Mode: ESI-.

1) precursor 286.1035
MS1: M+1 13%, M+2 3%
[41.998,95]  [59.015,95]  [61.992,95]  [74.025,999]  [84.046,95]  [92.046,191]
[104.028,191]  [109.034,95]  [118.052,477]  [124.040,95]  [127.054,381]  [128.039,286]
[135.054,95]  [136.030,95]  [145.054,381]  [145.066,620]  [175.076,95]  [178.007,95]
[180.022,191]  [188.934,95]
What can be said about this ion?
Fragments with one fitting formula: 84.046 C4H6NO-, 74.025 C2H4NO2-, 59.015 C2H3O2-. It comes off at 365 s.

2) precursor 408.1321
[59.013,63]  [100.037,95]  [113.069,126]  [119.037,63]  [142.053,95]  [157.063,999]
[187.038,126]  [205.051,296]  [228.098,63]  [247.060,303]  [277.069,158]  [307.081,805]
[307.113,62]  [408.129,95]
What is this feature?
Neutral losses: C8H13NO5 to 205.051. Fragments with one fitting formula: 59.013 C2H3O2-. It comes off at 379 s.

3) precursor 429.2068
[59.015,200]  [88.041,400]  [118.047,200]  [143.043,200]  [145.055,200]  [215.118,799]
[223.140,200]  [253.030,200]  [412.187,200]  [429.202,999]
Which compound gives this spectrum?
Fragments with one fitting formula: 88.041 C3H6NO2-, 59.015 C2H3O2-. The spectrum may be mixed. It comes off at 368 s.

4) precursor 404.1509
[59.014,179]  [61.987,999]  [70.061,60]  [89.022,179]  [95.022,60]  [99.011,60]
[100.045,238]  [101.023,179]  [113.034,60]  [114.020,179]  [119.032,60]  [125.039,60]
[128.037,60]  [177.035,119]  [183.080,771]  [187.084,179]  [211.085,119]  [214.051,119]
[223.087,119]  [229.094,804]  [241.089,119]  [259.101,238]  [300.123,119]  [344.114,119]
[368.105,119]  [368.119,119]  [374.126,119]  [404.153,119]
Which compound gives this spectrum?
Fragments with one fitting formula: 114.020 C4H4NO3-, 113.034 C4H5N2O2-, 59.014 C2H3O2-. It comes off at 382 s.

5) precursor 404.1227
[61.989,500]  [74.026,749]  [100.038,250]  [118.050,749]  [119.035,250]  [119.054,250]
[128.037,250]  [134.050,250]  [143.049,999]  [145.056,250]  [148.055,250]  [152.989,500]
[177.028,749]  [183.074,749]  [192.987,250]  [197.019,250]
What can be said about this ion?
Fragments with one fitting formula: 118.050 C4H8NO3-, 74.026 C2H4NO2-. It comes off at 376 s.

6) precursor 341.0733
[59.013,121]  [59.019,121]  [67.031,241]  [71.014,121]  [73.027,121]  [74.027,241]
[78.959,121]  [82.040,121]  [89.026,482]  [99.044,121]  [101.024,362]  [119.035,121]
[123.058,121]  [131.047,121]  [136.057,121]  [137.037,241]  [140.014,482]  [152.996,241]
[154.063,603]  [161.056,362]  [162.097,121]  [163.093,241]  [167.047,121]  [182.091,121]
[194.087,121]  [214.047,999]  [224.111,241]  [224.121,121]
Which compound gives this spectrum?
Fragments with one fitting formula: 101.024 C4H5O3-, 82.040 C3H4N3-, 71.014 C3H3O2-, 67.031 C3H3N2-, 59.013 C2H3O2-. The spectrum may be mixed. It comes off at 383 s.

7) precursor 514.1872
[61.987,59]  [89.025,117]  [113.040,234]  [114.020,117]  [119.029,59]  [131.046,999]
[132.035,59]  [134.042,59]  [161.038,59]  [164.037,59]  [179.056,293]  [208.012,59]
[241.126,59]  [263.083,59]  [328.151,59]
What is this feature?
Fragments with one fitting formula: 114.020 C4H4NO3-, 113.040 C9H5-, 89.025 C3H5O3-. It comes off at 370 s.

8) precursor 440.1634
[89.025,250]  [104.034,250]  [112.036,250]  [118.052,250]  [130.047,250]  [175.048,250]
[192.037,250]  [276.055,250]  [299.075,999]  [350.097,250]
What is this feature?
Ion C17H27N3NaO9-, likely [M+Na-2H]- of C17H29N3O9; structure open. Another ion of the same compound would help confirm this. Estimated probability 0.76. The spectrum may be mixed. It comes off at 368 s.

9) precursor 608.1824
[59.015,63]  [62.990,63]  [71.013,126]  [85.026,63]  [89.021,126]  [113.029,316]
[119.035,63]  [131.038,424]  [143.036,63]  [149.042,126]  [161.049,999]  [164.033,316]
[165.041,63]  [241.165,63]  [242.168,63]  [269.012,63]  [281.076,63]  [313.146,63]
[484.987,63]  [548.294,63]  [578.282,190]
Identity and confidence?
Fragments with one fitting formula: 71.013 C3H3O2-, 59.015 C2H3O2-. Ranked ion formulas (unconfirmed): C32H29F3N3O4S-, score 0.31. It comes off at 380 s.

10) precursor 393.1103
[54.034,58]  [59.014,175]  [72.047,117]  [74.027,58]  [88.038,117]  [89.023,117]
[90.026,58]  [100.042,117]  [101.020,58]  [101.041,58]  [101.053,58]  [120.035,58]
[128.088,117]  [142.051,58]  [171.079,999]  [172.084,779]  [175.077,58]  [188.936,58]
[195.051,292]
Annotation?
Fragments with one fitting formula: 142.051 C6H8NO3-, 89.023 C3H5O3-, 72.047 C3H6NO-, 59.014 C2H3O2-, 54.034 C3H4N-. It comes off at 365 s.

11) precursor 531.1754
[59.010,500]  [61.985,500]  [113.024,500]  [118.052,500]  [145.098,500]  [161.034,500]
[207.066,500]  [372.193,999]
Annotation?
Best ion formula, uncertain: C24H27N4O10-. Another ion of the same compound would help confirm this. Estimated probability 0.88. The spectrum may be mixed. It comes off at 369 s.

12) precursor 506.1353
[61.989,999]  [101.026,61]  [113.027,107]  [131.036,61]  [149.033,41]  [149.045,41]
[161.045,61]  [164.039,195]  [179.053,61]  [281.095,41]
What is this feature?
Unknown. It comes off at 380 s.

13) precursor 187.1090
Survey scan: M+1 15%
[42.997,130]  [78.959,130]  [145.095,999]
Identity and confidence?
Ion C8H15N2O3-, likely [M-H]- of C8H16N2O3; structure open. Much of the strong signal is not assigned to this ion. It comes off at 374 s.

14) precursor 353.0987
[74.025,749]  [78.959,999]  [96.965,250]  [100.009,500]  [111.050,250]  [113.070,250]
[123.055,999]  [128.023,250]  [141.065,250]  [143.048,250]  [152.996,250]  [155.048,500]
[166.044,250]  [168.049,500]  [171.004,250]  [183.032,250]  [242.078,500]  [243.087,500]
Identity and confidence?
Fragments with one fitting formula: 74.025 C2H4NO2-. It comes off at 374 s.

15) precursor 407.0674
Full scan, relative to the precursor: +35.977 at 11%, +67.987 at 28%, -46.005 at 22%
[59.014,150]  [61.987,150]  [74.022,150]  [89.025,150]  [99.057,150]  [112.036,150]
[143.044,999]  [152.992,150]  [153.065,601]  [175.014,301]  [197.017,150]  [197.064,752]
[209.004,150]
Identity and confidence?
Fragments with one fitting formula: 99.057 C4H7N2O-, 89.025 C3H5O3-, 59.014 C2H3O2-. It comes off at 371 s.

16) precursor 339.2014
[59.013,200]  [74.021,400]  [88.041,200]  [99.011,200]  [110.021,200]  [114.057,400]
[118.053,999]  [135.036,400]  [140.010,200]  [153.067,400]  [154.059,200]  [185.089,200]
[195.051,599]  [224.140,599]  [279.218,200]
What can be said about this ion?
Fragments with one fitting formula: 114.057 C5H8NO2-, 88.041 C3H6NO2-, 59.013 C2H3O2-. The spectrum may be mixed. It comes off at 367 s.

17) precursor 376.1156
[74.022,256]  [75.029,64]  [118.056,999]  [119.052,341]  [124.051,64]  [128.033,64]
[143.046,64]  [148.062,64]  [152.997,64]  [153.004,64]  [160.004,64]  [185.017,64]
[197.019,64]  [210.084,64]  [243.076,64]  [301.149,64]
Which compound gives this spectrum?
Ranked ion formulas (unconfirmed): C15H20F2N3O4S-, score 0.46. The spectrum may be mixed. It comes off at 376 s.

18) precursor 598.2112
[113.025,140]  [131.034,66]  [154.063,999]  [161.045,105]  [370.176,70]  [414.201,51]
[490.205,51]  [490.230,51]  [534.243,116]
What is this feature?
Fragments with one fitting formula: 113.025 C5H5O3-. Ranked ion formulas (unconfirmed): C20H41NO17P-, score 0.12. It comes off at 381 s.

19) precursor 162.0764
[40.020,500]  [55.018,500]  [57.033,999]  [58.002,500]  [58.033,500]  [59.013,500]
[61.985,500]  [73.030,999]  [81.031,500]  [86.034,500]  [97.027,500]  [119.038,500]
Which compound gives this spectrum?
Composition C6H12NO4-; not identified further. A better scan would help confirm this. Much of the strong signal is not assigned to this ion. It comes off at 382 s.

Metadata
Species: Homo sapiens
Mass spectrometer: ABI Sciex 6600 TripleTOF
Sample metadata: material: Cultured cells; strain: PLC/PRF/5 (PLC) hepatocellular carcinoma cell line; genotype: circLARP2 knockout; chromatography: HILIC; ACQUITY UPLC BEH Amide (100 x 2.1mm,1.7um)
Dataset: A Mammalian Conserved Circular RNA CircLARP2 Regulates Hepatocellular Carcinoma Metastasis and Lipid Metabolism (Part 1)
